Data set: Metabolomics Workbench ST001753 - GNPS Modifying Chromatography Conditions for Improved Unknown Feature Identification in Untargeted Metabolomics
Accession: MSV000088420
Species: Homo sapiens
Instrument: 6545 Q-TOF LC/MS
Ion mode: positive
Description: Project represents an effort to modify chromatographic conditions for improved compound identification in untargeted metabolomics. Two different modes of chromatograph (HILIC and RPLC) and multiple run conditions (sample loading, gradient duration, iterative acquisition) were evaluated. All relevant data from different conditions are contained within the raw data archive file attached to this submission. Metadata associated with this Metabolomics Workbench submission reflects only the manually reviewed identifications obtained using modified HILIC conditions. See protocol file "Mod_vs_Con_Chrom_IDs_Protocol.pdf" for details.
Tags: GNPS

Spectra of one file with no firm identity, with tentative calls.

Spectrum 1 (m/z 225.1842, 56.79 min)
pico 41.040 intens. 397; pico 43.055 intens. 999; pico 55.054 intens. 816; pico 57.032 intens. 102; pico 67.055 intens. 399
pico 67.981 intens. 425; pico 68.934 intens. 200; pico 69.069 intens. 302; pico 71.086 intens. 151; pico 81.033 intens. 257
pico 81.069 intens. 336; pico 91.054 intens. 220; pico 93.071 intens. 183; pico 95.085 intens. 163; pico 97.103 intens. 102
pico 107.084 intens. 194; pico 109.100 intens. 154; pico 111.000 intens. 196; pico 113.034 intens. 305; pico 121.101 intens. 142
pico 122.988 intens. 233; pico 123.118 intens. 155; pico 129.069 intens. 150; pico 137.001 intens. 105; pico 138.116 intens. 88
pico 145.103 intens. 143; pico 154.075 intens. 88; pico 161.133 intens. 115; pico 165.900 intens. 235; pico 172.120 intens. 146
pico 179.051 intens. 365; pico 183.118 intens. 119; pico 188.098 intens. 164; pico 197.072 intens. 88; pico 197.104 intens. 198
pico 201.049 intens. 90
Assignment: Fragments with one fitting formula: 121.101 C9H13+, 95.085 C7H11+, 81.069 C6H9+, 81.033 C5H5O+, 71.086 C5H11+, 67.055 C5H7+, 55.054 C4H7+, 43.055 C3H7+. No formula scored well. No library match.

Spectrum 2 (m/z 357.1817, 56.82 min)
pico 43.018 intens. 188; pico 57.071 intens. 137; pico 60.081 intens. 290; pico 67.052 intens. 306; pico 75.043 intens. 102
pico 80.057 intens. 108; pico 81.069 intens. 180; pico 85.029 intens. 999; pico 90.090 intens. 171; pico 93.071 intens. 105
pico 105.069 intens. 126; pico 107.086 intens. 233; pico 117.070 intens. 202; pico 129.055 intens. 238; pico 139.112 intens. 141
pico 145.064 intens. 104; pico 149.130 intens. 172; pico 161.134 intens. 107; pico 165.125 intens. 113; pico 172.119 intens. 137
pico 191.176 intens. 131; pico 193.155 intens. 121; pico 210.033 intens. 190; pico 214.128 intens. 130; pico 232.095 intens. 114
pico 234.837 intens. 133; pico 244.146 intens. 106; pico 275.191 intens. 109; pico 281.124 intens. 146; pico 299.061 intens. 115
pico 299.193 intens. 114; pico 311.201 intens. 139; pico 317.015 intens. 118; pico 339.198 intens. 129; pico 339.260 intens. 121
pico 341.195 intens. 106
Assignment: Fragments with one fitting formula: 172.119 C6H14N5O+, 145.064 C10H9O+, 139.112 C9H15O+, 129.055 C6H9O3+, 117.070 C9H9+, 105.069 C8H9+, 81.069 C6H9+. No formula scored well. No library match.

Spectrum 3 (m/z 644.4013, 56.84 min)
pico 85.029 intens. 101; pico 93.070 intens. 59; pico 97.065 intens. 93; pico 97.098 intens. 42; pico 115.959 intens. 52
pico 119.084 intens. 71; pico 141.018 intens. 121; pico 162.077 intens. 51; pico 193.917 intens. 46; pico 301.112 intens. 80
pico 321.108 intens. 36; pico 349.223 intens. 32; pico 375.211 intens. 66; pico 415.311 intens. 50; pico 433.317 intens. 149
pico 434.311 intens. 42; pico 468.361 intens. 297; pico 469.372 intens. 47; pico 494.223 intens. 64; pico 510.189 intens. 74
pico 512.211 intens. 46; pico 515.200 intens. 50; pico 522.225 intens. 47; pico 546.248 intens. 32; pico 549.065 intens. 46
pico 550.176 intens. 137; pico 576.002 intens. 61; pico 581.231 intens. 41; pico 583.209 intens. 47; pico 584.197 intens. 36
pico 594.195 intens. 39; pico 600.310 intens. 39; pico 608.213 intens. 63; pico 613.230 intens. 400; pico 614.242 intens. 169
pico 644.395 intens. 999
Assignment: Fragments with one fitting formula: 162.077 C7H8N5+, 97.065 C6H9O+. No formula scored well. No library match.

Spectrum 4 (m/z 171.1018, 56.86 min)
pico 41.040 intens. 100; pico 43.018 intens. 134 <C2H3O+>; pico 43.055 intens. 75 <C3H7+>; pico 45.036 intens. 33; pico 53.949 intens. 56
pico 55.019 intens. 79; pico 55.055 intens. 999 <C4H7+>; pico 56.943 intens. 25; pico 57.034 intens. 40 <C3H5O+>; pico 57.933 intens. 27
pico 59.050 intens. 25; pico 69.070 intens. 157 <C5H9+>; pico 69.951 intens. 31; pico 72.937 intens. 14; pico 79.055 intens. 66 <C6H7+ loss of C3H8O3>
pico 79.952 intens. 35; pico 81.071 intens. 22; pico 83.037 intens. 26; pico 83.087 intens. 74; pico 87.043 intens. 51 <C4H7O2+ loss of C5H8O>
pico 93.966 intens. 42; pico 95.085 intens. 45 <C7H11+ loss of C2H4O3>; pico 96.937 intens. 118; pico 97.100 intens. 28; pico 97.938 intens. 19
pico 98.960 intens. 61; pico 100.953 intens. 15; pico 105.062 intens. 19; pico 107.084 intens. 21; pico 111.042 intens. 37
pico 125.095 intens. 25; pico 129.068 intens. 35; pico 141.053 intens. 16; pico 141.070 intens. 51; pico 143.085 intens. 72
pico 156.091 intens. 97
Assignment: C9H15O3+; most likely C9H14O3 as [M+H]+. No structure assigned. Confidence 0.77.

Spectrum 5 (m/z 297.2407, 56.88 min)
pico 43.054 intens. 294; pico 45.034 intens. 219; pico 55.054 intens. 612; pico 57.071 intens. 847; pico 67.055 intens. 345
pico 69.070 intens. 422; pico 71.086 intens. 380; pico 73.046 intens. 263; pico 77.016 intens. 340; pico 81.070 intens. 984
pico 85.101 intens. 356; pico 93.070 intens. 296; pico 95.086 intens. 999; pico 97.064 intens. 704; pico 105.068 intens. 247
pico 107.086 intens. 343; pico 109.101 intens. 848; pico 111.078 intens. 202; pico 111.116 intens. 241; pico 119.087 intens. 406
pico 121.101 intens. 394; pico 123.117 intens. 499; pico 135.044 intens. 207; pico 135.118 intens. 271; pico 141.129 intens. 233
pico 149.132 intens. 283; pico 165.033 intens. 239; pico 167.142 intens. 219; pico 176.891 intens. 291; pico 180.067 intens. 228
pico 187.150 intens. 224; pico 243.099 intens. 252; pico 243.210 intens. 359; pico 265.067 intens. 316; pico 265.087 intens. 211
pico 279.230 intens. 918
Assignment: Losses from the precursor: H2O to 279.230, 3 H2O to 243.210. Fragments with one fitting formula: 149.132 C11H17+, 123.117 C9H15+, 121.101 C9H13+, 111.116 C8H15+, 109.101 C8H13+, 95.086 C7H11+, 93.070 C7H9+, 85.101 C6H13+, 69.070 C5H9+, 67.055 C5H7+, 55.054 C4H7+, 45.034 C2H5O+, 43.054 C3H7+. No formula scored well. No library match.

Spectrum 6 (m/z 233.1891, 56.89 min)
pico 41.040 intens. 17; pico 56.966 intens. 35; pico 57.032 intens. 31; pico 57.070 intens. 253 <C4H9+>; pico 67.054 intens. 64 <C5H7+>
pico 69.070 intens. 90 <C5H9+>; pico 77.039 intens. 18; pico 86.095 intens. 44; pico 91.053 intens. 17; pico 98.974 intens. 24
pico 103.054 intens. 23; pico 112.873 intens. 14; pico 113.906 intens. 34; pico 117.069 intens. 61 <C9H9+>; pico 119.089 intens. 20
pico 127.864 intens. 46; pico 129.070 intens. 34; pico 132.997 intens. 15; pico 135.120 intens. 24; pico 147.081 intens. 45 <C10H11O+ loss of C6H14>
pico 153.966 intens. 19; pico 154.076 intens. 66; pico 155.085 intens. 73; pico 158.076 intens. 25; pico 158.890 intens. 15
pico 159.122 intens. 20; pico 164.084 intens. 18; pico 168.867 intens. 94; pico 170.106 intens. 39; pico 173.097 intens. 14
pico 178.094 intens. 33; pico 184.117 intens. 38; pico 215.179 intens. 23; pico 217.158 intens. 629 <C15H21O+ loss of CH4>; pico 218.162 intens. 27
pico 233.190 intens. 999 <precursor>
Assignment: Tentative composition C16H25O+. This spectrum alone may not be enough to confirm it. Confidence 0.80.

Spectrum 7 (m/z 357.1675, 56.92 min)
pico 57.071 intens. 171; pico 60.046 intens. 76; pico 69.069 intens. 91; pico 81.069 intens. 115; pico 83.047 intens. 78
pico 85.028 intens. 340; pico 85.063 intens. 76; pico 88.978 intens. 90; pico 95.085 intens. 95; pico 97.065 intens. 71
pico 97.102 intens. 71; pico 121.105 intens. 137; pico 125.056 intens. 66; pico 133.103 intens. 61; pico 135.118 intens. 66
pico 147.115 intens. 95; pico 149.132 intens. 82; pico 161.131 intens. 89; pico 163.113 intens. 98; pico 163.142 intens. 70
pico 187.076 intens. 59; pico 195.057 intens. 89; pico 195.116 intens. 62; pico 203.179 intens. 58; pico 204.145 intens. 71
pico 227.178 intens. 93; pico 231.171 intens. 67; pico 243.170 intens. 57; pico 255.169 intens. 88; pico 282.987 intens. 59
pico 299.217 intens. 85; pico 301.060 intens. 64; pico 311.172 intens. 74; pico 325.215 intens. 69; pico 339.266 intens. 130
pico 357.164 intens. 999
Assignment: Losses from the precursor: C6H10O5 to 195.116. Fragments with one fitting formula: 149.132 C11H17+, 95.085 C7H11+. No formula scored well. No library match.

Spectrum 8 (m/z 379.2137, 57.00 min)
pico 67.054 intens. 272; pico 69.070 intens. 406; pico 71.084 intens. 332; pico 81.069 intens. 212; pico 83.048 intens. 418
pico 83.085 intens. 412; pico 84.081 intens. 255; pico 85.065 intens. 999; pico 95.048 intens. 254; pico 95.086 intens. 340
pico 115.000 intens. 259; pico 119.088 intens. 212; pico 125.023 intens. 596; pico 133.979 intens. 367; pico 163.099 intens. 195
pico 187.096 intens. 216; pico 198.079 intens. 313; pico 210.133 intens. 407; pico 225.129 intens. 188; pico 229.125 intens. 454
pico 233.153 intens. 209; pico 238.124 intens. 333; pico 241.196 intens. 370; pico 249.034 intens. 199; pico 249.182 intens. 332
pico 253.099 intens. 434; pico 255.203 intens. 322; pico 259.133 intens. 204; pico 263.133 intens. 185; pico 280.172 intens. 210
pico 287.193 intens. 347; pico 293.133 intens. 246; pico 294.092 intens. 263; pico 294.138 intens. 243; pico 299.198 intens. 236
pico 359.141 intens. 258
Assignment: Fragments with one fitting formula: 125.023 C6H5O3+, 85.065 C5H9O+, 84.081 C5H10N+, 83.085 C6H11+, 69.070 C5H9+, 67.054 C5H7+. No formula scored well. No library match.

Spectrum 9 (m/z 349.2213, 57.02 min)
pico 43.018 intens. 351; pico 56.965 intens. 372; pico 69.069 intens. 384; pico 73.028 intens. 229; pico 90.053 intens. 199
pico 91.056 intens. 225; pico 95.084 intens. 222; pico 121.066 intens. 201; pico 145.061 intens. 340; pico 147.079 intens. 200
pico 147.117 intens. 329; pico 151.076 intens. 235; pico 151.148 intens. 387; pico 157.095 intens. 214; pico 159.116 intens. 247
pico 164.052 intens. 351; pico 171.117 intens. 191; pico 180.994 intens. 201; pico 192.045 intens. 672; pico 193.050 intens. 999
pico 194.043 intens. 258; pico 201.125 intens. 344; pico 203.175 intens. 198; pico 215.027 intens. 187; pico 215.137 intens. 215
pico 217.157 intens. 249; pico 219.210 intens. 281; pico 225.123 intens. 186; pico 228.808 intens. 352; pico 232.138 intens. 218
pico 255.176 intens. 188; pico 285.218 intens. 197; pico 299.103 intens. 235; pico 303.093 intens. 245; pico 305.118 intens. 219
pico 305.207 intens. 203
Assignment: Fragments with one fitting formula: 151.148 C11H19+, 73.028 C3H5O2+, 43.018 C2H3O+. No formula scored well. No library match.

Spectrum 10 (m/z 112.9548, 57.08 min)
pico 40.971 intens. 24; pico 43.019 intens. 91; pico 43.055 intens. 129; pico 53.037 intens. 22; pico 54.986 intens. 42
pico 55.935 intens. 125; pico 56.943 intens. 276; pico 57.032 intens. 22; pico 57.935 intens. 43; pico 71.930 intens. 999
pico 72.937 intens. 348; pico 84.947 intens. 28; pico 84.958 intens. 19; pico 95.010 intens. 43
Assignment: Reads as inorganic or metal-containing ion. Confidence 0.80.

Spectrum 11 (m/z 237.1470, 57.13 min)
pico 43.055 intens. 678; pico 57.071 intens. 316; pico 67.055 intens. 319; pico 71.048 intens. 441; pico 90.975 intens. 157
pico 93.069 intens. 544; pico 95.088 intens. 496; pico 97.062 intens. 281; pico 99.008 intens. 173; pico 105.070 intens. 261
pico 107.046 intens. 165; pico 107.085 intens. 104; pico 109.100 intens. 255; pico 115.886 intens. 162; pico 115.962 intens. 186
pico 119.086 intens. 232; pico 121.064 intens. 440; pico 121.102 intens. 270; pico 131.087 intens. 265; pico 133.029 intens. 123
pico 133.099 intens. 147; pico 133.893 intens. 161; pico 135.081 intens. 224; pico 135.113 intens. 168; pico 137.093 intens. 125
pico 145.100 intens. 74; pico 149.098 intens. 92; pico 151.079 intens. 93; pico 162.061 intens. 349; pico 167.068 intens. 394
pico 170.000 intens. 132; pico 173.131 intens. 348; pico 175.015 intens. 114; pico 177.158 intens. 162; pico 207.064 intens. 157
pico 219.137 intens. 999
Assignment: Losses from the precursor: H2O to 219.137, CH2O2 + H2O to 173.131. Fragments with one fitting formula: 121.064 C8H9O+, 107.085 C8H11+, 105.070 C8H9+, 99.008 C4H3O3+. No formula scored well. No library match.

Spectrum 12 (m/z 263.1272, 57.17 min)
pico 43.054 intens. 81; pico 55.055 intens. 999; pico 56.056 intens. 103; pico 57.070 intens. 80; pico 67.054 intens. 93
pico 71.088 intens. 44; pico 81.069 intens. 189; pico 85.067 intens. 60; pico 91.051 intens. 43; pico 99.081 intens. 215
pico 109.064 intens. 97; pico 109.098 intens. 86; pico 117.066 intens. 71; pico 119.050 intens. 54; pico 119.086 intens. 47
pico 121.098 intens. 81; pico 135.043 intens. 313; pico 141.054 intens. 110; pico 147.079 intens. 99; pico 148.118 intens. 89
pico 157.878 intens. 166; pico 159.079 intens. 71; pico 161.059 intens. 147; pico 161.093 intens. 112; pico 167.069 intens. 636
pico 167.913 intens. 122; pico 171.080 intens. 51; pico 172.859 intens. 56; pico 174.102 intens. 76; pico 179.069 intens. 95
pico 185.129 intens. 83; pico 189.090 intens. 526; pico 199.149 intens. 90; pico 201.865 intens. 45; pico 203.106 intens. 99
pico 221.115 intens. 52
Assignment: Fragments with one fitting formula: 174.102 C10H12N3+, 171.080 C12H11O+, 141.054 C7H9O3+, 109.064 C7H9O+, 99.081 C6H11O+, 81.069 C6H9+, 67.054 C5H7+, 57.070 C4H9+, 43.054 C3H7+. No formula scored well. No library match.

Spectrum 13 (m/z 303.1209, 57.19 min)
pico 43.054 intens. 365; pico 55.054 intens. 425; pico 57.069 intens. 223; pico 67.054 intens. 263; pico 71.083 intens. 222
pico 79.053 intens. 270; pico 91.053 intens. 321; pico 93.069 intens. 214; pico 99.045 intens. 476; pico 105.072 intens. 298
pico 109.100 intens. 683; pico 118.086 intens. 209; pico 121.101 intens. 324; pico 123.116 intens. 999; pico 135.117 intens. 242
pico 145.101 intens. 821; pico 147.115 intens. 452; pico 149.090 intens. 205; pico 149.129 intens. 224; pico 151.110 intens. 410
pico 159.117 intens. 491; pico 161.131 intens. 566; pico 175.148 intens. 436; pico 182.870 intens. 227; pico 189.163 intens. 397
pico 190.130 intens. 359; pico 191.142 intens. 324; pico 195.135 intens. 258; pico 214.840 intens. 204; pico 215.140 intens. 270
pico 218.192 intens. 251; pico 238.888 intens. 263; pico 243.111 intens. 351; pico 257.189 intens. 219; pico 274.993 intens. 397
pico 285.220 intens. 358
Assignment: Fragments with one fitting formula: 159.117 C12H15+, 145.101 C11H13+, 135.117 C10H15+, 121.101 C9H13+, 118.086 C5H12NO2+, 67.054 C5H7+, 55.054 C4H7+, 43.054 C3H7+. No formula scored well. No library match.

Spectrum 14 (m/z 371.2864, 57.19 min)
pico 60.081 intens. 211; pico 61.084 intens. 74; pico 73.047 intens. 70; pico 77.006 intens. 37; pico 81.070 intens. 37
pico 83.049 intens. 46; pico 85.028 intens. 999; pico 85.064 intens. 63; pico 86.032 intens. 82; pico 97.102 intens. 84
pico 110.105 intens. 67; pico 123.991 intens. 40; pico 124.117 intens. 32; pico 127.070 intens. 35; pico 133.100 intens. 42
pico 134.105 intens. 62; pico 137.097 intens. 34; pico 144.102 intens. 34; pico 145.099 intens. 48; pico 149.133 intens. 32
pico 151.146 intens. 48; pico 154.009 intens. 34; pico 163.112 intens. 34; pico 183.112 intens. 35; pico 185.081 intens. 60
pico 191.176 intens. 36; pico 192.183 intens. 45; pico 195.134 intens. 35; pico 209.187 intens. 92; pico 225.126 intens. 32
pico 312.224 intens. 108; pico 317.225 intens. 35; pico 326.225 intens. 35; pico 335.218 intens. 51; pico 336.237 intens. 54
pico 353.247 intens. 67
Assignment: Fragments with one fitting formula: 85.064 C5H9O+, 85.028 C4H5O2+, 60.081 C3H10N+. No formula scored well. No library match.

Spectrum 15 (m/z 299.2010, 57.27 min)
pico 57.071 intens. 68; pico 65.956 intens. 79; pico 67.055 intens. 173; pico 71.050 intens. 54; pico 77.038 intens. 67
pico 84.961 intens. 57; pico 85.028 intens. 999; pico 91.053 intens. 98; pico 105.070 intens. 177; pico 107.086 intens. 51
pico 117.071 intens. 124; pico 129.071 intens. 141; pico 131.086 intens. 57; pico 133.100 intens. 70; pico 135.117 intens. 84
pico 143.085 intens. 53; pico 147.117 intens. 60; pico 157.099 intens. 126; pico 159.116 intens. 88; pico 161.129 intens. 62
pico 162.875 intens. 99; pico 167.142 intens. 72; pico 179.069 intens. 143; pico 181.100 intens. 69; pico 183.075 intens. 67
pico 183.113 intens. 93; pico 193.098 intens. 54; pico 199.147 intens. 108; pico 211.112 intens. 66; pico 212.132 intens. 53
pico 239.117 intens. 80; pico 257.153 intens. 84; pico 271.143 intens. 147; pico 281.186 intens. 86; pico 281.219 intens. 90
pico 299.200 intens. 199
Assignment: Fragments with one fitting formula: 167.142 C11H19O+, 159.116 C12H15+, 147.117 C11H15+, 143.085 C11H11+, 135.117 C10H15+, 105.070 C8H9+, 85.028 C4H5O2+. Candidate ion formulas, none certain: C20H27O2+, score 0.29. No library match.

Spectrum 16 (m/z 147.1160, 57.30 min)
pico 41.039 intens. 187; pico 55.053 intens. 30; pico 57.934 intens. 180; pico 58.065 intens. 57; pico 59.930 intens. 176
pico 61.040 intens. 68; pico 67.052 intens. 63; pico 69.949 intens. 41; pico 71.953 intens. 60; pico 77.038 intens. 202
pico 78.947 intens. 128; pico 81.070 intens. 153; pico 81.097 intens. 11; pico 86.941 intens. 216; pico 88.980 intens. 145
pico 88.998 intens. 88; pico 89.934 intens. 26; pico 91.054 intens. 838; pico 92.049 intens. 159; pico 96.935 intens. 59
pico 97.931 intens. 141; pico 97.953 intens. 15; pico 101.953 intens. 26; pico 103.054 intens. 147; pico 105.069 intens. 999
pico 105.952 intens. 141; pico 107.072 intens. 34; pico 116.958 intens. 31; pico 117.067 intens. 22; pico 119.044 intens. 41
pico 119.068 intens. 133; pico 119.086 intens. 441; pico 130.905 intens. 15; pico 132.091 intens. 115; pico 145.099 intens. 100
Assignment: Losses from the precursor: C3H6 to 105.069, C4H8 to 91.054. Fragments with one fitting formula: 91.054 C7H7+, 81.070 C6H9+, 77.038 C6H5+, 41.039 C3H5+. No formula scored well. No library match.
